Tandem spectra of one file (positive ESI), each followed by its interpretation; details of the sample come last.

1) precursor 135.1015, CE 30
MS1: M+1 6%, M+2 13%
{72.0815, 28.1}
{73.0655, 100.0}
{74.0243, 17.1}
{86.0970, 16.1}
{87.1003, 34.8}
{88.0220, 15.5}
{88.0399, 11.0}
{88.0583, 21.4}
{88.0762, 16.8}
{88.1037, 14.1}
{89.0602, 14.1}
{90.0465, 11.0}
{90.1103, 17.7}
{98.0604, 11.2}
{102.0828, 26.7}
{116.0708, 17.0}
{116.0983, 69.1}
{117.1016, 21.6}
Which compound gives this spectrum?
Mass differences fit C2H6O to 89.0602. By mass alone: 89.0602 C4H9O2+, 88.0762 C4H10NO+, 86.0970 C5H12N+, 73.0655 C4H9O+, 72.0815 C4H10N+. No formula scored well. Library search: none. Retention time: 682 s.

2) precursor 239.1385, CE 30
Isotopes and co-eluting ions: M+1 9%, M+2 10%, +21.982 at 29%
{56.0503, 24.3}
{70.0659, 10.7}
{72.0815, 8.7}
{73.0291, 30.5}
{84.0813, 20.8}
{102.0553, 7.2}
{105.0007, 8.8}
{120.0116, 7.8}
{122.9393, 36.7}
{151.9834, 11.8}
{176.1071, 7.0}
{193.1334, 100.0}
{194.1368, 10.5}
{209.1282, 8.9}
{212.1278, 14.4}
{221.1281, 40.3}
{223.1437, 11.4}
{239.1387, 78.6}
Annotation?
Tentative composition C12H19N2O3+. (p = 0.82). Retention time: 671 s.
Peak assignments: 56.0503: C3H6N+ loss of C9H13NO3; 70.0659: C4H8N+ loss of C8H11NO3; 72.0815: C4H10N+ loss of C8H9NO3; 73.0291: C3H5O2+ loss of C9H14N2O; 84.0813: C5H10N+ loss of C7H9NO3; 102.0553: C4H8NO2+ loss of C8H11NO; 176.1071: C11H14NO+ loss of CH5NO2; 193.1334: C11H17N2O+ loss of CH2O2; 209.1282: C11H17N2O2+ loss of CH2O; 212.1278: C11H18NO3+ loss of HCN; 221.1281: C12H17N2O2+ loss of H2O; 239.1387: precursor

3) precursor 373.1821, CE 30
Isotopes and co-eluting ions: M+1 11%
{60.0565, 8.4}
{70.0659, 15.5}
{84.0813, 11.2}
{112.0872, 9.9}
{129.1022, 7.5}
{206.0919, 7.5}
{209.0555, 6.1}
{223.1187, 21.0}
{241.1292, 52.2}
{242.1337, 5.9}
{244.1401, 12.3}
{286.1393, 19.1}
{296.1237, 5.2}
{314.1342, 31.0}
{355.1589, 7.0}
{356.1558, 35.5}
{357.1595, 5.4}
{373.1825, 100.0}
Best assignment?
Mass differences fit NH3 to 356.1558, C5H7NO3 to 244.1401. By mass alone: 84.0813 C5H10N+, 70.0659 C4H8N+. No formula scored well. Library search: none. Retention time: 669 s.

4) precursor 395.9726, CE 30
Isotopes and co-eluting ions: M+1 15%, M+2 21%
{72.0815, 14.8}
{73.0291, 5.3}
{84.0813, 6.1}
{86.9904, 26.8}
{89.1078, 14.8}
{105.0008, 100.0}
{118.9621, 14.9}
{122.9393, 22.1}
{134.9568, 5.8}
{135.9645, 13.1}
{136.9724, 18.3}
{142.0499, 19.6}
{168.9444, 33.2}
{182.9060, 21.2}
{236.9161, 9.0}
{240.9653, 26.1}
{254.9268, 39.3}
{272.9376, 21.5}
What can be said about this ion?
Likely inorganic or metal-containing ion. (p = 0.80). Retention time: 685 s.

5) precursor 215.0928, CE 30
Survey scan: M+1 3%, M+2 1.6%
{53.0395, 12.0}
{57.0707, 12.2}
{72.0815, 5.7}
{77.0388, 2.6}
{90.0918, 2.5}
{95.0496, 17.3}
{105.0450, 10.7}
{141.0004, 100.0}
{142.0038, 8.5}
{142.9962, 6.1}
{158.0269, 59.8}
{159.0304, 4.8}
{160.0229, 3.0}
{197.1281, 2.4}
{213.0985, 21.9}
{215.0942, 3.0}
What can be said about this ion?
Mass differences fit C6H10O5 to 53.0395. By mass alone: 105.0450 C6H5N2+, 95.0496 C6H7O+, 72.0815 C4H10N+, 57.0707 C4H9+, 53.0395 C4H5+. No formula scored well. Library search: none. Retention time: 676 s.

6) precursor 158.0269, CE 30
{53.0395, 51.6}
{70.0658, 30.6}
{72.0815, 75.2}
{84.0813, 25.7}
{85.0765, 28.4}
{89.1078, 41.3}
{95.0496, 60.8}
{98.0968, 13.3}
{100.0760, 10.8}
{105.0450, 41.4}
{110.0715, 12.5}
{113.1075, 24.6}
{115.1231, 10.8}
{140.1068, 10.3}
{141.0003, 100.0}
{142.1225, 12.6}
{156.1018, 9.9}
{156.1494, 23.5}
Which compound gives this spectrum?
[M+H]+ of C6H7NO2S; best candidate, uncertain: Benzenesulfonamide, NS(=O)(=O)c1ccccc1. Much of the strong signal is not assigned to this ion. The spectrum may be mixed. Retention time: 684 s.

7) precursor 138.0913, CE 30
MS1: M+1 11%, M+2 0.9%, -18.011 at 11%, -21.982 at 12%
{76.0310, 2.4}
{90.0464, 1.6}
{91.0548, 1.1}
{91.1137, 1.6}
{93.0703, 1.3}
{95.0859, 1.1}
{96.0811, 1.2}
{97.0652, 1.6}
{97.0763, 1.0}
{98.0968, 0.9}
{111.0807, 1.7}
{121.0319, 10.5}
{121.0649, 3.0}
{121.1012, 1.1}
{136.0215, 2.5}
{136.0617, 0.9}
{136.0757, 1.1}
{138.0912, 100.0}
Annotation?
Ion formula C8H12NO+; adduct and structure open. Retention time: 682 s.

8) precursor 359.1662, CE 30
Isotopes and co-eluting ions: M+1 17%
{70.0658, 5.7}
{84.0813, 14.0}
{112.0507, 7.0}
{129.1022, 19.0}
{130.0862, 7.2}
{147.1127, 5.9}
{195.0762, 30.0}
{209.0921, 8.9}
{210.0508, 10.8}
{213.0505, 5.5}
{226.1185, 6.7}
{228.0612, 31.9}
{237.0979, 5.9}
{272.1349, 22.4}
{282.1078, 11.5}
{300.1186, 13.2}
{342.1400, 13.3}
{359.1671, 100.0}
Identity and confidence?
C13H23N6O6+; most likely C13H22N6O6 as [M+H]+. No structure assigned. This scan alone may not settle the call. (p = 0.86). Retention time: 672 s.
Chance of each structure for C13H22N6O6 [M+H]+: NC(N)=NCCCC1NC(=O)C(CC(=O)NC(CO)C(=O)O)NC1=O (in silico) (10%); not listed (90%)
Peak assignments: 70.0658: C4H8N+; 84.0813: C5H10N+; 112.0507: C4H6N3O+; 129.1022: C6H13N2O+; 130.0862: C6H12NO2+; 147.1127: C6H15N2O2+; 195.0762: C9H11N2O3+ loss of C4H12N4O3; 209.0921: C10H13N2O3+ loss of C3H10N4O3; 210.0508: C8H8N3O4+ loss of C5H15N3O2; 213.0505: C8H9N2O5+ loss of C5H14N4O; 226.1185: C10H16N3O3+ loss of C3H7N3O3; 228.0612: C8H10N3O5+ loss of C5H13N3O; 237.0979: C10H13N4O3+ loss of C3H10N2O3; 272.1349: C10H18N5O4+ loss of C3H5NO2; 300.1186: C12H18N3O6+ loss of CH5N3; 342.1400: C13H20N5O6+ loss of NH3; 359.1671: precursor

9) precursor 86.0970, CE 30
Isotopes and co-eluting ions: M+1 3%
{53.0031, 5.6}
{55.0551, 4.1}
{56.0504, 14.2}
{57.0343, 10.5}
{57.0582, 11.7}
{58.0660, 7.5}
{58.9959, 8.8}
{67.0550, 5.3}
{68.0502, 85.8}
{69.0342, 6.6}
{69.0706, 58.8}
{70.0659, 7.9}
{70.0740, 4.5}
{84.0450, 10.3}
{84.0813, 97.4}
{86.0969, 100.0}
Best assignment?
C5H12N+; most likely C5H11N as [M+H]+. No structure assigned. Retention time: 677 s.

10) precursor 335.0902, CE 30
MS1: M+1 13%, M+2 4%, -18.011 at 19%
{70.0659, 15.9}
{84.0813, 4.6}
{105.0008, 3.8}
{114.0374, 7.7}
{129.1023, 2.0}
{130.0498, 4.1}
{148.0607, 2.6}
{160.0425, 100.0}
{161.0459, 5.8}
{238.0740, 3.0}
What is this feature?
Candidate ion formulas, none certain: C12H19N2O7S+ (score 0.70, explains 91%). If right, neutral C12H18N2O7S, [M+H]+. Under C12H19N2O7S+: assigned ions: 160.0425 C6H10NO2S+, 130.0498 C5H8NO3+, 114.0374 C5H8NS+, 84.0813 C5H10N+, 70.0659 C4H8N+. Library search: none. Retention time: 668 s.

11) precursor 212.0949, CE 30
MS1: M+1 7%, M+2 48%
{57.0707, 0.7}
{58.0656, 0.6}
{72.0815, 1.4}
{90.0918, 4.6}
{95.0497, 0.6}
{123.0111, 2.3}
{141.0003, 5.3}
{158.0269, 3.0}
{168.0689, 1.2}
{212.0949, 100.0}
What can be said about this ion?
Tentative composition C7H18NO4S+. Class: Organic sulfonic acids and derivatives. (p = 0.78). Retention time: 678 s.
Chance of each structure for C7H17NO4S [M+H]+: C[N+](C)(CCO)CCCS(=O)(=O)[O-] (29%); CCN(CCO)CCCS(=O)(=O)O (in silico) (3%); not listed (68%)
Peak assignments: 57.0707: C4H9+ loss of C3H9NO4S; 58.0656: C3H8N+ loss of C4H10O4S; 72.0815: C4H10N+ loss of C3H8O4S; 90.0918: C4H12NO+ loss of C3H6O3S; 95.0497: C6H7O+ loss of CH11NO3S; 123.0111: C3H7O3S+ loss of C4H11NO; 168.0689: C5H14NO3S+ loss of C2H4O; 212.0949: precursor

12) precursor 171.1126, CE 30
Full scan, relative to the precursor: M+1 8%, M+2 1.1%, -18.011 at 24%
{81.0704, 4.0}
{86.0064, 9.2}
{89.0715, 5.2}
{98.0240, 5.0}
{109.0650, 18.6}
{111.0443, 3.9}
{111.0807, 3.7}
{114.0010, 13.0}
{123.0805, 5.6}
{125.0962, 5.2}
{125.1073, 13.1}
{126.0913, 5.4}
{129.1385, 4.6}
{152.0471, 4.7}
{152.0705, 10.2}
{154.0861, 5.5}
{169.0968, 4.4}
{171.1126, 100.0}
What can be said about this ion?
C8H15N2O2+; most likely C8H14N2O2 as [M+H]+. No structure assigned. (p = 0.82). Retention time: 669 s.
Chance of each structure for C8H14N2O2 [M+H]+: 2-methyl-5-propan-2-yl-2,5-dihydropyrazine-3,6-diol, CC1N=C(O)C(C(C)C)N=C1O (12%); 1,5-diazecane-2,6-dione, O=C1CCCCNC(=O)CCN1 (4%); not listed (84%)
Peak assignments: 81.0704: C6H9+ loss of C2H6N2O2; 89.0715: C3H9N2O+ loss of C5H6O; 98.0240: C4H4NO2+ loss of C4H11N; 109.0650: C7H9O+ loss of CH6N2O; 111.0443: C6H7O2+ loss of C2H8N2; 111.0807: C7H11O+ loss of CH4N2O; 125.1073: C7H13N2+ loss of CH2O2; 126.0913: C7H12NO+ loss of CH3NO; 154.0861: C8H12NO2+ loss of NH3; 171.1126: precursor

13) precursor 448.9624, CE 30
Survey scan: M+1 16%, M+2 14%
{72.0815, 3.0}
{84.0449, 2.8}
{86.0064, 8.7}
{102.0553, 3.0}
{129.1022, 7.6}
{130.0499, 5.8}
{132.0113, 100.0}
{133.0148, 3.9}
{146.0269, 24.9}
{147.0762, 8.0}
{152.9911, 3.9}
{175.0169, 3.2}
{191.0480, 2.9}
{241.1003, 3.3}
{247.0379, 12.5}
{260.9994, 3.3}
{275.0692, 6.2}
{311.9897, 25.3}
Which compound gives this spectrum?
By mass alone: 147.0762 C5H11N2O3+, 130.0499 C5H8NO3+. No formula scored well. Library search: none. Retention time: 668 s.

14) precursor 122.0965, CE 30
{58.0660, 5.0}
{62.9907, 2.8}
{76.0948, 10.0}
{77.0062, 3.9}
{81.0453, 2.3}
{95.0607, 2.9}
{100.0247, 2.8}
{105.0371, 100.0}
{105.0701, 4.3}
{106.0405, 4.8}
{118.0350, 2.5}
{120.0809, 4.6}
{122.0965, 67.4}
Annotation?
Tentative composition C8H12N+. This ion alone may not settle the call. Much of the strong signal is not assigned to this ion. The spectrum may be mixed. Retention time: 669 s.

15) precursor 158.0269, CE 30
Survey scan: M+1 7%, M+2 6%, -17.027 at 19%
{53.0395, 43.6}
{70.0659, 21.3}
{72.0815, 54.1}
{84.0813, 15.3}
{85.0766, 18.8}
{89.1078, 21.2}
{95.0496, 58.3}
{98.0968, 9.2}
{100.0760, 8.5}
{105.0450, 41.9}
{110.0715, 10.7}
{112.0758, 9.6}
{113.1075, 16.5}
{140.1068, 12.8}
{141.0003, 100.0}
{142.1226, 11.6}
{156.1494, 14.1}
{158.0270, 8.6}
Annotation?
[M+H]+ of C6H7NO2S; best candidate, uncertain: Benzenesulfonamide, NS(=O)(=O)c1ccccc1. (p = 0.63). Retention time: 672 s.
Chance of each structure for C6H7NO2S [M+H]+: Benzenesulfonamide, NS(=O)(=O)c1ccccc1 (63%); not listed (37%)
Peak assignments: 53.0395: C4H5+ loss of C2H3NO2S; 70.0659: C4H8N+ loss of C2O2S; 95.0496: C6H7O+ loss of HNOS; 141.0003: C6H5O2S+ loss of NH3; 158.0270: precursor

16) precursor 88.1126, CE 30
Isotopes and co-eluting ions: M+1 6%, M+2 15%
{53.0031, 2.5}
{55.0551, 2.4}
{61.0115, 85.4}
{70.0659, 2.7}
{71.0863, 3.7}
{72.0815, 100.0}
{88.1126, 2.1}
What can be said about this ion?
Tentative composition C5H14N+. Class: Organonitrogen compounds. (p = 0.77). Retention time: 685 s.
Chance of each structure for C5H13N [M+H]+: Isoamylamine, CC(C)CCN (23%); 2-Methylbutylamine, CCC(C)CN (11%); 2-Amino-3-methylbutane, CC(C)C(C)N (10%); N,N-Dimethylisopropylamine, CC(C)N(C)C (7%); not listed (49%)
Peak assignments: 72.0815: C4H10N+ loss of CH4; 88.1126: precursor

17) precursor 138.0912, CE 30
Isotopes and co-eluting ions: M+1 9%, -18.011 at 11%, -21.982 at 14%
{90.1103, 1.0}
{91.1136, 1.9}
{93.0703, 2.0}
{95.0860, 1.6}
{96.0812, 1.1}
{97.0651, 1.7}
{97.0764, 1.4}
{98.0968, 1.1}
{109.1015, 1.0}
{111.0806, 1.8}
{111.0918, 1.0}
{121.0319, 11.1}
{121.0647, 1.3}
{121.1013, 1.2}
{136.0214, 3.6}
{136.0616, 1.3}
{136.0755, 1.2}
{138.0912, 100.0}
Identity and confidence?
Ion formula C8H12NO+; adduct and structure open. Retention time: 670 s.

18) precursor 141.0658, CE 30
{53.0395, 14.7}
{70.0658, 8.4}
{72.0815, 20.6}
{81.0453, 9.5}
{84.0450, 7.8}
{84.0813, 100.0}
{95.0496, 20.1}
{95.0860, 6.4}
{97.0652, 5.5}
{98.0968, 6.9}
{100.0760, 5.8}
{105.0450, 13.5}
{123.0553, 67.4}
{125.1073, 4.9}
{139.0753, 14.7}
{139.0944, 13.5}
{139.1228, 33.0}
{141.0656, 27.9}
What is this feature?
C6H9N2O2+; most likely C6H8N2O2 as [M+H]+. No structure assigned. Much of the strong signal is not assigned to this ion. The spectrum may be mixed. Retention time: 673 s.

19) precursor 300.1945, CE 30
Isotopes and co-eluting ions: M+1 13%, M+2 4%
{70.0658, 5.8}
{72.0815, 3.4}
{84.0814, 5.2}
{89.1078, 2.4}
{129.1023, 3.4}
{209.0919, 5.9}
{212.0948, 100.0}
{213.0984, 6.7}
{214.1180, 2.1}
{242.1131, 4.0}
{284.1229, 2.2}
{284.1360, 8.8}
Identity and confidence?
By mass alone: 84.0814 C5H10N+, 70.0658 C4H8N+. No formula scored well. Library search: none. Retention time: 673 s.

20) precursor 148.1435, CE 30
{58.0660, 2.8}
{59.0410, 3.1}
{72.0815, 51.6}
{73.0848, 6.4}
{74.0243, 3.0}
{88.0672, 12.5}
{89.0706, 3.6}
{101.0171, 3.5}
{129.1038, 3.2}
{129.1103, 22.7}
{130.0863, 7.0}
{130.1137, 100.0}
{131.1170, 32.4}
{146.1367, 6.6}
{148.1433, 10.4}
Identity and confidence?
Tentative composition C6H18N3O+. This ion alone may not settle the call. The spectrum may be mixed. Retention time: 679 s.

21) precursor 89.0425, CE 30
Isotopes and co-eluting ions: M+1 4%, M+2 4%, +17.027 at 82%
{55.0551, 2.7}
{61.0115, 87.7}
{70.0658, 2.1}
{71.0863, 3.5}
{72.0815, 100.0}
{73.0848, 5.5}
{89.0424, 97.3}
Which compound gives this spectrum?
Tentative composition C4H9S+. The call may need more than this one scan. Retention time: 685 s.

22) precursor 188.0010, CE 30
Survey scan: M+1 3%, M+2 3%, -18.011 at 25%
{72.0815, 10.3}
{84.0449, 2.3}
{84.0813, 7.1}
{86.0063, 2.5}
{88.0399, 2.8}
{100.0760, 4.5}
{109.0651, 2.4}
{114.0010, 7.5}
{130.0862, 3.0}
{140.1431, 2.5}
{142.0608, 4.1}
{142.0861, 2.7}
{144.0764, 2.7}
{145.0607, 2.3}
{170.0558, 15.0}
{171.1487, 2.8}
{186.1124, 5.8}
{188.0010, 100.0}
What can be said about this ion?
Mass differences fit C2H2O3 to 114.0010. By mass alone: 84.0449 C4H6NO+. No formula scored well. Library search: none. Retention time: 675 s.

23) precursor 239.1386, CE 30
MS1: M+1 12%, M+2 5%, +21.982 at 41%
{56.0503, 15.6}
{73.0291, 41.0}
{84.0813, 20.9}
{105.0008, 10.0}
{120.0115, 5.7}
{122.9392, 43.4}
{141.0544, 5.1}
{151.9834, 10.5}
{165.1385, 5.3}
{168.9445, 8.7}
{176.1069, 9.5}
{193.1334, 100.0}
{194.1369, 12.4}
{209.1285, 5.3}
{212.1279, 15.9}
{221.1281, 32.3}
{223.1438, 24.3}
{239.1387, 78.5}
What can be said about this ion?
Tentative composition C12H19N2O3+. (p = 0.82). Retention time: 683 s.
Peak assignments: 56.0503: C3H6N+ loss of C9H13NO3; 73.0291: C3H5O2+ loss of C9H14N2O; 84.0813: C5H10N+ loss of C7H9NO3; 141.0544: C7H9O3+ loss of C5H10N2; 165.1385: C10H17N2+ loss of C2H2O3; 176.1069: C11H14NO+ loss of CH5NO2; 193.1334: C11H17N2O+ loss of CH2O2; 209.1285: C11H17N2O2+ loss of CH2O; 212.1279: C11H18NO3+ loss of HCN; 221.1281: C12H17N2O2+ loss of H2O; 239.1387: precursor

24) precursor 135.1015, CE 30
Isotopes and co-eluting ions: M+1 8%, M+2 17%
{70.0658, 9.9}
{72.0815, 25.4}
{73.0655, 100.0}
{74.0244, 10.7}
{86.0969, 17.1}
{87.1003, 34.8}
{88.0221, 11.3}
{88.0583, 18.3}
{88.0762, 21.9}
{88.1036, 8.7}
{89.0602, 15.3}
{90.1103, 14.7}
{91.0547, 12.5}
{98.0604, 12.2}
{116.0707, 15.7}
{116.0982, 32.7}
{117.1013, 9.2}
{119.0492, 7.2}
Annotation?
Mass differences fit C2H6O to 89.0602. By mass alone: 89.0602 C4H9O2+, 88.0762 C4H10NO+, 86.0969 C5H12N+, 73.0655 C4H9O+, 72.0815 C4H10N+, 70.0658 C4H8N+. No formula scored well. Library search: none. Retention time: 671 s.

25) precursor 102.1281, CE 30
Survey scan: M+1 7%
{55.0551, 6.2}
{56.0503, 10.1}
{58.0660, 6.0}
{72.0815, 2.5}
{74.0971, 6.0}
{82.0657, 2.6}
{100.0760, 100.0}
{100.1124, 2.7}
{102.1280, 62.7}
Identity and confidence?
Tentative composition C6H16N+. Much of the strong signal is not assigned to this ion. Retention time: 681 s.

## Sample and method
Organism or sample type: Mus musculus gut microbiota
Instrument: Thermo Q Exactive Orbitrap
Dose: 4 g/L
Material: culture medium of fecal microbiota
Treatment: 13C-cellulose
Method: HILIC positive mode
Time: 24 h
Sample: matrix: Media
Title: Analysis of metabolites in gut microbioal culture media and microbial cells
